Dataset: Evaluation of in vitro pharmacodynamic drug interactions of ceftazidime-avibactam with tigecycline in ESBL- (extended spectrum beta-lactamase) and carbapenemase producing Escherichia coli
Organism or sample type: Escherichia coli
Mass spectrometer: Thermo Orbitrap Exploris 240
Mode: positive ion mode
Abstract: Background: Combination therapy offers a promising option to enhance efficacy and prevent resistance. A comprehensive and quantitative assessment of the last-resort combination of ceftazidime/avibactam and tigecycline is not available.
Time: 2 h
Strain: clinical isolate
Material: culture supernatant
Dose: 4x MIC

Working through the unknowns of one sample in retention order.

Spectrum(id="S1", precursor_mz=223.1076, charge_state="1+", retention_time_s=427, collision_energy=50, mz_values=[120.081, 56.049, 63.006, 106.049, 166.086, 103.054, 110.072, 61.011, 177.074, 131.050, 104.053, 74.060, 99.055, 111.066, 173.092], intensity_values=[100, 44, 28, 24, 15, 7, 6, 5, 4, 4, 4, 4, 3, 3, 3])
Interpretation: [M+H]+ of C11H14N2O3; a weak lead is Glycyl-phenylalanine, NCC(=O)NC(Cc1ccccc1)C(=O)O or something close to it. Likely class: Carboxylic acids and derivatives.
Chance of each structure for C11H14N2O3 [M+H]+: Glycyl-phenylalanine, NCC(=O)NC(Cc1ccccc1)C(=O)O 0.70; not listed 0.30
Peak formulas, by exact mass: m/z 166.086 C9H12NO2+ (loss of C2H3NO); m/z 131.050 C9H7O+ (loss of C2H8N2O2); m/z 120.081 C8H10N+; m/z 103.054 C8H7+; m/z 74.060 C3H8NO+; m/z 56.049 C3H6N+

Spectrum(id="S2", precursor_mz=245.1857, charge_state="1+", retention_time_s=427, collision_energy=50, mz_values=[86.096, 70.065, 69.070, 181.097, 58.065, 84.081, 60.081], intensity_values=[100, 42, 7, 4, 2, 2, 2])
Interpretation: [M+H]+ of C12H24N2O3; a weak lead is H-Leu-Ile-OH, CCC(C)C(NC(=O)C(N)CC(C)C)C(=O)O or something close to it. Likely class: Carboxylic acids and derivatives.
Peak formulas, by exact mass: m/z 86.096 C5H12N+; m/z 70.065 C4H8N+; m/z 69.070 C5H9+

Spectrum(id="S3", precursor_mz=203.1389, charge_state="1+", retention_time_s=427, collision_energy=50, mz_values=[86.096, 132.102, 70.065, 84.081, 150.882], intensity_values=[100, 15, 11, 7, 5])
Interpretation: Likely formula C9H18N2O3 ([M+H]+, ion C9H19N2O3+).
Chance of each structure for C9H18N2O3 [M+H]+: Ala-Ile, CCC(C)C(NC(=O)C(C)N)C(=O)O 0.30; Ala-Leu, CC(C)CC(NC(=O)C(C)N)C(=O)O 0.04; not listed 0.66
Peak formulas, by exact mass: m/z 132.102 C6H14NO2+ (loss of C3H5NO); m/z 86.096 C5H12N+; m/z 84.081 C5H10N+; m/z 70.065 C4H8N+
